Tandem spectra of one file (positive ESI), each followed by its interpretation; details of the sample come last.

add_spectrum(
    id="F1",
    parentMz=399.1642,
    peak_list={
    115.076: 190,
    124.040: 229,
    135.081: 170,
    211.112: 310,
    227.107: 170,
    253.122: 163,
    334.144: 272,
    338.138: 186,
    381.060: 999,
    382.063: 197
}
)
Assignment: By mass alone: 135.081 C9H11O+, 124.040 C6H6NO2+, 115.076 C6H11O2+. RT 396 s.

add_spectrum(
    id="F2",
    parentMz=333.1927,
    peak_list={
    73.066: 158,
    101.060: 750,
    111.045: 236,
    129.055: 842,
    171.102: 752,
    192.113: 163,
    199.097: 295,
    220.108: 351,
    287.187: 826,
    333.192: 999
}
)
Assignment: By mass alone: 129.055 C6H9O3+, 111.045 C6H7O2+, 101.060 C5H9O2+, 73.066 C4H9O+. Tentative formulas, best first: C17H25N4O3+, score 0.36. RT 396 s.

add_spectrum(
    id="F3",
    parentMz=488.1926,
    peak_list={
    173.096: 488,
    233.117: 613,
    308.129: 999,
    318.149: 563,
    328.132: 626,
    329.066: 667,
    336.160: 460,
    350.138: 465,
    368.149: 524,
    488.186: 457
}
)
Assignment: No confident match or formula. RT 396 s.

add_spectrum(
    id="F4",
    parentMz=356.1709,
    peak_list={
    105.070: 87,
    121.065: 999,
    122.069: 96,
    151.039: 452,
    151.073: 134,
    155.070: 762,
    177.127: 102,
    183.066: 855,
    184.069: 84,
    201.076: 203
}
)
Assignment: Tentative formulas, best first: C17H26NO7+, score 0.66. Under C17H26NO7+: assigned ions: 201.076 C9H13O5+, 183.066 C9H11O4+, 177.127 C12H17O+, 155.070 C8H11O3+, 151.039 C8H7O3+, 121.065 C8H9O+, 105.070 C8H9+. RT 396 s.

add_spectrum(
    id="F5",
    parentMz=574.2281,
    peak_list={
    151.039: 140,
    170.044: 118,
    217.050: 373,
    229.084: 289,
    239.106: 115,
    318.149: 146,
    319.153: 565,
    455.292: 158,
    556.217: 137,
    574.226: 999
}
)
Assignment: Not annotated. RT 396 s.

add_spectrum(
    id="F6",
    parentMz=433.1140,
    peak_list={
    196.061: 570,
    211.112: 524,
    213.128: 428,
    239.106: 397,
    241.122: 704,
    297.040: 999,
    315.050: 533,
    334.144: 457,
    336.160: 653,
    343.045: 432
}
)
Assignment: Unassigned. RT 397 s.

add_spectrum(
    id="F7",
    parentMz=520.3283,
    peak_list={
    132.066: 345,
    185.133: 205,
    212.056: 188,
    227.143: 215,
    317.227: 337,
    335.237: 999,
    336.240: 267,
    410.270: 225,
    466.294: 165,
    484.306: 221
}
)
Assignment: Tentative composition C29H46NO7+. Another ion of the same compound would help confirm this. Confidence 0.50. RT 397 s.
Peak formulas, by exact mass: 132.066 C5H10NO3+; 185.133 C14H17+; 212.056 C9H10NO5+; 227.143 C16H19O+; 410.270 C26H36NO3+; 466.294 C26H42O7+•; 484.306 C29H42NO5+ (loss of 2 H2O)

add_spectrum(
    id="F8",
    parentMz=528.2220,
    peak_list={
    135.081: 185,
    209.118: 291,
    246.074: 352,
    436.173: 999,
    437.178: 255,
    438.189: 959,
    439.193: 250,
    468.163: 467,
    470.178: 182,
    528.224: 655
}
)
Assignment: By mass alone: 135.081 C9H11O+. RT 398 s.

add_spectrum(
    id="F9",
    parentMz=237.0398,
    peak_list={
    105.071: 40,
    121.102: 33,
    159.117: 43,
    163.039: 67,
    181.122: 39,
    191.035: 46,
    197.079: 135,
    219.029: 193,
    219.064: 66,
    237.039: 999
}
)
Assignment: Neutral losses: H2O to 219.029, CH2O2 to 191.035, C2H2O3 to 163.039. RT 399 s.

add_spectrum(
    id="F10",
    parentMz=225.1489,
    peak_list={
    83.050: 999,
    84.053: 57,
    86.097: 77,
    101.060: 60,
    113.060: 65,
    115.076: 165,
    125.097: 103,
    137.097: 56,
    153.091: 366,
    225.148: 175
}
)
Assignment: Tentative composition C13H21O3+. Confidence 0.73. RT 399 s.
Peak formulas, by exact mass: 83.050 C5H7O+; 101.060 C5H9O2+; 113.060 C6H9O2+; 115.076 C6H11O2+; 125.097 C8H13O+; 137.097 C9H13O+ (loss of C4H8O2); 153.091 C9H13O2+ (loss of C4H8O); 225.148 C13H21O3+ precursor

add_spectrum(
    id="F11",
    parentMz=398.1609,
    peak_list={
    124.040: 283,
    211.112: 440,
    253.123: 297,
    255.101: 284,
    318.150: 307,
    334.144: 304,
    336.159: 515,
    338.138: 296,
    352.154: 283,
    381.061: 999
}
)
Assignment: By mass alone: 124.040 C6H6NO2+. RT 399 s.

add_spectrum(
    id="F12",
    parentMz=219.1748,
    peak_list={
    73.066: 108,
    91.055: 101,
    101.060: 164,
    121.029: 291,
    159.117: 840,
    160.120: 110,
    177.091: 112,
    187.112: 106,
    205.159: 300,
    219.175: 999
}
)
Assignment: Tentative composition C15H23O+. Confidence 0.78. RT 400 s.
Peak formulas, by exact mass: 73.066 C4H9O+; 91.055 C7H7+; 159.117 C12H15+ (loss of C3H8O); 205.159 C14H21O+ (loss of CH2); 219.175 C15H23O+ precursor

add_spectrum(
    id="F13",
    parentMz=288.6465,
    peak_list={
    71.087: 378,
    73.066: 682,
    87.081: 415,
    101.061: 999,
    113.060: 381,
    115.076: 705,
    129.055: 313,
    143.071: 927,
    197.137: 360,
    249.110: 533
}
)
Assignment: By mass alone: 87.081 C5H11O+, 73.066 C4H9O+, 71.087 C5H11+. RT 400 s.

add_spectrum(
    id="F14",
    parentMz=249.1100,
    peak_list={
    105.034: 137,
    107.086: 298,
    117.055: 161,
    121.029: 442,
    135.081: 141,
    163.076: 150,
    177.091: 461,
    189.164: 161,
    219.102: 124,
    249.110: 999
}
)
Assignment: By mass alone: 135.081 C9H11O+, 117.055 C5H9O3+, 107.086 C8H11+. RT 401 s.

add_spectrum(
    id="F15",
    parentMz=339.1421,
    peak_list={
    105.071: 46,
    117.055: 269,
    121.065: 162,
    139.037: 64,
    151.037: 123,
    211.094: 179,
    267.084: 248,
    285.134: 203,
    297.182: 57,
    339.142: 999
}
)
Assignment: By mass alone: 121.065 C8H9O+, 117.055 C5H9O3+, 105.071 C8H9+. Tentative formulas, best first: C15H24NaO7+, score 0.08. RT 401 s.

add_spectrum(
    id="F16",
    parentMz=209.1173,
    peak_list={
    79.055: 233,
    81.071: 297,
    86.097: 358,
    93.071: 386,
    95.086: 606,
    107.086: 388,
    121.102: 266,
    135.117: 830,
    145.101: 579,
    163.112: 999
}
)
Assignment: Neutral losses: CH2O2 to 163.112, CH2O2 + H2O to 145.101, C2H2O3 to 135.117. By mass alone: 145.101 C11H13+, 135.117 C10H15+, 121.102 C9H13+, 107.086 C8H11+, 95.086 C7H11+, 93.071 C7H9+, 86.097 C5H12N+, 81.071 C6H9+, 79.055 C6H7+. Possible markers: 86.097 (leucine or isoleucine immonium). RT 402 s.

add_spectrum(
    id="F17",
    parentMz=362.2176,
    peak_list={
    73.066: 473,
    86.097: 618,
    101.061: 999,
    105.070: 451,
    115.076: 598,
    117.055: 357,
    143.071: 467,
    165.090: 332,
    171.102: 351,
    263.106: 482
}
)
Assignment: Tentative composition C17H32NO7+. This spectrum alone may not be enough to confirm it. Confidence 0.54. RT 402 s.
Peak formulas, by exact mass: 73.066 C4H9O+; 101.061 C5H9O2+; 105.070 C8H9+; 115.076 C6H11O2+; 117.055 C5H9O3+; 143.071 C7H11O3+; 171.102 C9H15O3+

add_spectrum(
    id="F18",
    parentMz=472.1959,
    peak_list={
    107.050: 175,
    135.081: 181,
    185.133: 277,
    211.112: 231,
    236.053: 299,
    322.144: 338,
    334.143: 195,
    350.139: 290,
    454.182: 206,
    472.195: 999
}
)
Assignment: By mass alone: 135.081 C9H11O+, 107.050 C7H7O+. RT 403 s.

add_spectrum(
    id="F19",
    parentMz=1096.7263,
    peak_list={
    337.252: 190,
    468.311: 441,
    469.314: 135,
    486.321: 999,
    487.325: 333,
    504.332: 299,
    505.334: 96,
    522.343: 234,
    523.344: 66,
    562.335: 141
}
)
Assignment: C58H102N3O16+; most likely C29H49NO8 as [2M+NH4]+. No structure assigned. Another ion of the same compound would help confirm this. Confidence 0.84. RT 403 s.
Peak formulas, by exact mass: 468.311 C29H42NO4+; 504.332 C29H46NO6+

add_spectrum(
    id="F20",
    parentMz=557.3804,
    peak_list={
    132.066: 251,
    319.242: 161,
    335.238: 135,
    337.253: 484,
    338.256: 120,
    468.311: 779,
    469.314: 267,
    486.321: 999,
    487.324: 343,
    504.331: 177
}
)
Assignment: C29H53N2O8+; most likely C29H49NO8 as [M+NH4]+. No structure assigned. Class: Steroids and steroid derivatives. Confidence 0.88. RT 403 s.
Chance of each structure for C29H49NO8 [M+NH4]+: CC(CCC(=O)NCC(=O)OCC(O)CO)C1CCC2C3C(O)CC4CC(O)CCC4(C)C3CC(O)C12C (in silico), p=0.21; something else, p=0.79
Peak formulas, by exact mass: 132.066 C5H10NO3+

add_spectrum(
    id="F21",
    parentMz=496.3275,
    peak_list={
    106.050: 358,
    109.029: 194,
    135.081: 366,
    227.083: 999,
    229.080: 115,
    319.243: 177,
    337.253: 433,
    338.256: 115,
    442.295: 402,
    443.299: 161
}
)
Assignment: Composition C27H46NO7+; not identified further. Confidence 0.98. RT 403 s.
Peak formulas, by exact mass: 106.050 C3H8NO3+; 109.029 C6H5O2+; 135.081 C9H11O+; 319.243 C24H31+; 337.253 C24H33O+; 442.295 C27H40NO4+ (loss of 3 H2O)

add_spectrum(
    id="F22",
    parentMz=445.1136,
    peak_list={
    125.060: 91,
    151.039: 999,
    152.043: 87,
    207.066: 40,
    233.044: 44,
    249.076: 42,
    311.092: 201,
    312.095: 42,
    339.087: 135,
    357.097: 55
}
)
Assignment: By mass alone: 125.060 C7H9O2+. Tentative formulas, best first: C14H25N2O12S+, score 0.14. RT 404 s.

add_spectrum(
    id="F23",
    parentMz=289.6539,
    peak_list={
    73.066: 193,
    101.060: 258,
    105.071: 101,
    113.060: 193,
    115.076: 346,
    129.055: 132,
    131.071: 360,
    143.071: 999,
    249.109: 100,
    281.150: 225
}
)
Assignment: By mass alone: 73.066 C4H9O+. RT 404 s.

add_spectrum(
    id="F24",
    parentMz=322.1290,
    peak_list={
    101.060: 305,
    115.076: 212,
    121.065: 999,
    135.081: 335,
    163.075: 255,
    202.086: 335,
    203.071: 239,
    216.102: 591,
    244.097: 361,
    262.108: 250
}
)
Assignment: Tentative formulas, best first: C16H20NO6+, score 0.82. Under C16H20NO6+: assigned ions: 262.108 C14H16NO4+, 244.097 C14H14NO3+, 216.102 C13H14NO2+, 203.071 C12H11O3+, 202.086 C12H12NO2+, 163.075 C10H11O2+, 135.081 C9H11O+, 121.065 C8H9O+, 115.076 C6H11O2+, 101.060 C5H9O2+. RT 405 s.

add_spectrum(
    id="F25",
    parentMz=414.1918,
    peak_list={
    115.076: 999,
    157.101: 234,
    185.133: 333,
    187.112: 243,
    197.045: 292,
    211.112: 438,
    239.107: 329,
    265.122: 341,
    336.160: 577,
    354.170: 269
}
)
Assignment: Reads as calcium adduct ion (CaC17H32N3O6+). Confidence 0.58. RT 405 s.

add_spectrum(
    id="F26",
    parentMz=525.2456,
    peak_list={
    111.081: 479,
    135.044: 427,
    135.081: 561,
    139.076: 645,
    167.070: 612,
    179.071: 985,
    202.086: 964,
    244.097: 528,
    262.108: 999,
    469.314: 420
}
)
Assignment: By mass alone: 135.081 C9H11O+, 111.081 C7H11O+. RT 406 s.

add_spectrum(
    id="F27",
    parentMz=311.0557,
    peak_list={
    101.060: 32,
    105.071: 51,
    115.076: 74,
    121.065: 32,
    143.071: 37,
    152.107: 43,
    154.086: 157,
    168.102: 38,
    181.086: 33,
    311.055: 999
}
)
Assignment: By mass alone: 143.071 C7H11O3+, 115.076 C6H11O2+, 105.071 C8H9+, 101.060 C5H9O2+. RT 406 s.

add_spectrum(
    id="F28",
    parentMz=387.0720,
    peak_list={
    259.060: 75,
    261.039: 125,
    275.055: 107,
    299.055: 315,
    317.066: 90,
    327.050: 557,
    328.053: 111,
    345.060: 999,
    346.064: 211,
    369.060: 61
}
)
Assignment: C19H15O9+; most likely C19H14O9 as [M+H]+. No structure assigned. Confidence 0.78. RT 407 s.
Peak formulas, by exact mass: 261.039 C13H9O6+; 275.055 C14H11O6+; 299.055 C16H11O6+ (loss of C3H4O3); 317.066 C16H13O7+ (loss of C3H2O2); 327.050 C17H11O7+ (loss of C2H4O2); 345.060 C17H13O8+ (loss of C2H2O); 369.060 C19H13O8+ (loss of H2O)

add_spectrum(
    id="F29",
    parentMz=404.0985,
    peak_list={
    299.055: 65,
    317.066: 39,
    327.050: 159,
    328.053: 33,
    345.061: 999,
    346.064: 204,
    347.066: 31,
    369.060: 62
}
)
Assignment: Tentative formulas, best first: C19H18NO9+, score 0.63. Under C19H18NO9+: peaks explained: 345.061 C17H13O8+, 327.050 C17H11O7+, 299.055 C16H11O6+. RT 408 s.

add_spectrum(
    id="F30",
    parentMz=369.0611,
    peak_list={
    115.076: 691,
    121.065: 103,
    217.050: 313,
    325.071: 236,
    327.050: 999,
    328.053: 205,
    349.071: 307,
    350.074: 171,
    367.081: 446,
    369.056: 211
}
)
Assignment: Tentative composition C19H13O8+. Another ion of the same compound would help confirm this. RT 408 s.

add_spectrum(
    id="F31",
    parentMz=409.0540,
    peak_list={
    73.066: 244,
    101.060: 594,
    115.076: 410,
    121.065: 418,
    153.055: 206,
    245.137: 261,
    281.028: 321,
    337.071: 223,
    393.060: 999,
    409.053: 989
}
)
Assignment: Tentative composition C19H14NaO9+. Another ion of the same compound would help confirm this. RT 408 s.

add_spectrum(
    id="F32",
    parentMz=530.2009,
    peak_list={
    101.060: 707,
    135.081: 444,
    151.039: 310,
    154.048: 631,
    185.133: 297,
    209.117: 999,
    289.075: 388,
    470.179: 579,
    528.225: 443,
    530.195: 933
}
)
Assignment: By mass alone: 135.081 C9H11O+, 101.060 C5H9O2+. RT 409 s.

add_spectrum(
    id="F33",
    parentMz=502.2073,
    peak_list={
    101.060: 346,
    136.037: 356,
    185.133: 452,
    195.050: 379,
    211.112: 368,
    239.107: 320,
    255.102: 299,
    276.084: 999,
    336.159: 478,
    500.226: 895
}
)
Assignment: C26H32NO9+; most likely C26H31NO9 as [M+H]+. No structure assigned. Confidence 0.78. RT 409 s.
Peak formulas, by exact mass: 101.060 C5H9O2+; 185.133 C14H17+; 195.050 C6H11O7+; 211.112 C15H15O+; 239.107 C16H15O2+; 255.102 C16H15O3+; 276.084 C11H16O8+•; 336.159 C21H22NO3+

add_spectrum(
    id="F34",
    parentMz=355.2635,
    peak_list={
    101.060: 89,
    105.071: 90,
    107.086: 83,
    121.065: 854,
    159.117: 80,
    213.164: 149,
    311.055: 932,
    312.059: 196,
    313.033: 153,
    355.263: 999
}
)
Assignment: C24H35O2+; most likely C24H38O4 as [M+H-2H2O]+. No structure assigned. RT 409 s.

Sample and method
Species: Fusarium fujikuroi
Mass spectrometer: Q Exactive
Medium: low-nitrogen ICI medium (6 mM NH4NO3)
Material: culture extract
Treatment: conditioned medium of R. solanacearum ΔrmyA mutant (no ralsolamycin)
Data set: Fusarium
